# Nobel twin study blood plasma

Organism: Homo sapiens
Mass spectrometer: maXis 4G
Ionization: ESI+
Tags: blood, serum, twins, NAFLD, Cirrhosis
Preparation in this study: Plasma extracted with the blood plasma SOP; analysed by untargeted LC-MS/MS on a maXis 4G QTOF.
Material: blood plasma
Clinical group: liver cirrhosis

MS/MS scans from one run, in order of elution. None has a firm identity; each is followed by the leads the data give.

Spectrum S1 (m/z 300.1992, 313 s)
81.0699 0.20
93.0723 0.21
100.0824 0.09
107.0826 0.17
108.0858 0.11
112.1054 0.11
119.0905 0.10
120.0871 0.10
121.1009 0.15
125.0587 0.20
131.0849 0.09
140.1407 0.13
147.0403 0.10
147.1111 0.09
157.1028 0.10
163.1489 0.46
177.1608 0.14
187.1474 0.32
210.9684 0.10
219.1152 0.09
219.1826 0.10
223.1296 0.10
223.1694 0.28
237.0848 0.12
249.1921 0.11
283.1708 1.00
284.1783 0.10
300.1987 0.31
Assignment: Ion formula probably C16H30NO2S+.

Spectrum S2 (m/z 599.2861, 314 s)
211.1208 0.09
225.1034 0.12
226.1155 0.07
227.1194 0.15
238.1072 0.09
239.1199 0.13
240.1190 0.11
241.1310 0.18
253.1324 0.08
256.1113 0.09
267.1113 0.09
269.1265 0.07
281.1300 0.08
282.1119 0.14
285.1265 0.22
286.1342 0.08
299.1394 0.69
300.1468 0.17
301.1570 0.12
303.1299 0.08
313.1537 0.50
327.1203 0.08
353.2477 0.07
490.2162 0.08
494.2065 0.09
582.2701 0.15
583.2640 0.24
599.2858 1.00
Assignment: Likely formula C34H38N4O6 ([M+H]+, ion C34H39N4O6+). Likely class: Tetrapyrroles and derivatives.
Peak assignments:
  599.2858 = C34H39N4O6+ (precursor)
  494.2065 = C30H28N3O4+ loss of C4H11NO2
  353.2477 = C24H33O2+
  327.1203 = C17H17N3O4+•
  313.1537 = C18H21N2O3+
  303.1299 = C11H19N4O6+
  301.1570 = C20H19N3+•
  300.1468 = C17H20N2O3+•
  299.1394 = C17H19N2O3+
  286.1342 = C19H16N3+
  285.1265 = C21H17O+
  282.1119 = C17H16NO3+
  269.1265 = C13H19NO5+•
  256.1113 = C19H14N+
  253.1324 = C16H17N2O+
  241.1310 = C12H19NO4+•
  240.1190 = C7H18N3O6+
  238.1072 = C12H16NO4+
  211.1208 = C11H17NO3+•
Ranked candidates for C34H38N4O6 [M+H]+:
  10% CN1CCC23c4c5ccc(O)c4OC2C(=NN=C2CCC4(O)C6Cc7ccc(O)c8c7C4(CCN6C)C2O8)CCC3(O)C1C5
  6% C=CC1=C(C)C(=O)NC1=Cc1[nH]c(C(C)c2[nH]c(C=C3NC(=O)C(C)=C3C=C)c(C)c2CCC(=O)O)c(CCC(=O)O)c1C
  5% C=CC1=C(C)C(=O)NC1=Cc1[nH]c(Cc2[nH]c(C=C3NC(=O)C(C)=C3C=C)c(C)c2CCC(=O)OC)c(CCC(=O)O)c1C
  5% C=CC1=C(C)C(=Cc2[nH]c(Cc3[nH]c(C=C4NC(=O)C(C)=C4C=C)c(C)c3CCC(=O)O)c(CCC(=O)OC)c2C)NC1=O
  4% C=CC1=C(C)C(=Cc2[nH]c(Cc3[nH]c(C=C4NC(=O)C(C)=C4C=C)c(C)c3CCC(=O)OC)c(CCC(=O)O)c2C)NC1=O
  70% other

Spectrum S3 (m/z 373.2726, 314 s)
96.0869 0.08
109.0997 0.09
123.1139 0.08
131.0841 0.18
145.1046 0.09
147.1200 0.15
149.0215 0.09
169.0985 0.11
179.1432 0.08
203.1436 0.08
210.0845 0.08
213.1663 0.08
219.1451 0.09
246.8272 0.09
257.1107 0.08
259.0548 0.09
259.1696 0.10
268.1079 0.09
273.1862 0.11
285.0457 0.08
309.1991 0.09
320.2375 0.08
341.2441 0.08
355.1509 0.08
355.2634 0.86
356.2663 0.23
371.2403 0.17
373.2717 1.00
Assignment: Ion formula probably C24H37O3+. A better scan would help confirm this.

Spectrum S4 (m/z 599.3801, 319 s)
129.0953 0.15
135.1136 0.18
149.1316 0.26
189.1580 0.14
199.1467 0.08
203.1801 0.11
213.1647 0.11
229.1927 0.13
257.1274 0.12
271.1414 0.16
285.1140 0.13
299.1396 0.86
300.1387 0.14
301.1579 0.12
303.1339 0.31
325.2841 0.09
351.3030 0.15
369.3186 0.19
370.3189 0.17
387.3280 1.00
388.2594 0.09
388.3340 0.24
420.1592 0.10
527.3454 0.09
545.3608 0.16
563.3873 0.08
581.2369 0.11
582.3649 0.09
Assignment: Ion formula probably C32H55O10+. A better scan would help confirm this. Some main peaks are unassigned, so the spectrum may be mixed.

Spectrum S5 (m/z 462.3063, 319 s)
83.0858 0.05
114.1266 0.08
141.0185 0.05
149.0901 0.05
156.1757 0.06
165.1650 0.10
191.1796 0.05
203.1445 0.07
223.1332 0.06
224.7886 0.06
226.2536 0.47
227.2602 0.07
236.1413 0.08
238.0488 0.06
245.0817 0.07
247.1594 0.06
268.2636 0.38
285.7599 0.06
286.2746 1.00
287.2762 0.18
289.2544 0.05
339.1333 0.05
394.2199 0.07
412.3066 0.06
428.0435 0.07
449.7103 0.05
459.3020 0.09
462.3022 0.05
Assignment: Precursor loses C6H8O6 to 286.2746. Low-mass fragments fit 83.0858 C6H11+. No confident formula. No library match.

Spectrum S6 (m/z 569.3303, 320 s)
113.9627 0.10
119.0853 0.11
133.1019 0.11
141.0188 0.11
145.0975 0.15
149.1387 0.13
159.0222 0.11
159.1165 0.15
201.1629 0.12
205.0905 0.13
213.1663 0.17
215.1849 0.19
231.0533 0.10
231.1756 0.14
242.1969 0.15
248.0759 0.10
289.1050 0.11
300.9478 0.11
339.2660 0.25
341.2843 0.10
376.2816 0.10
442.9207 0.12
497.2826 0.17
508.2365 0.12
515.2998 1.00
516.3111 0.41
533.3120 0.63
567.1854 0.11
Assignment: Ion formula probably C30H49O10+. A better scan would help confirm this.

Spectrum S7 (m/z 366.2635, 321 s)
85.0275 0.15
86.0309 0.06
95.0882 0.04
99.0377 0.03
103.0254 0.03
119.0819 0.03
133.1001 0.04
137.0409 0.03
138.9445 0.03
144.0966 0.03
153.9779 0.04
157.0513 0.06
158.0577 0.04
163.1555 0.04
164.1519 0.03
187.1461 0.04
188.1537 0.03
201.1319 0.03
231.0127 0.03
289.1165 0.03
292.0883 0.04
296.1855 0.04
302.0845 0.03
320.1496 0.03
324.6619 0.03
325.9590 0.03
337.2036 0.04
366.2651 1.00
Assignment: Ion formula probably C21H36NO4+.

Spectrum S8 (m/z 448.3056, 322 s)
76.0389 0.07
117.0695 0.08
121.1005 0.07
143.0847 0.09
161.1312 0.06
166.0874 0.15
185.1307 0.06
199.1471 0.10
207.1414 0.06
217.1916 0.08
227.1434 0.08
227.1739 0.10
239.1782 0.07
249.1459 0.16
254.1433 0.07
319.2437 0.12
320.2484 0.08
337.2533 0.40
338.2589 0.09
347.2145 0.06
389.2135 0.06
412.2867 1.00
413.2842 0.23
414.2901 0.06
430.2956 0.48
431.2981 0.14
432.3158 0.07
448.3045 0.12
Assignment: Composition C26H42NO5+; not identified further. A better scan would help confirm this.
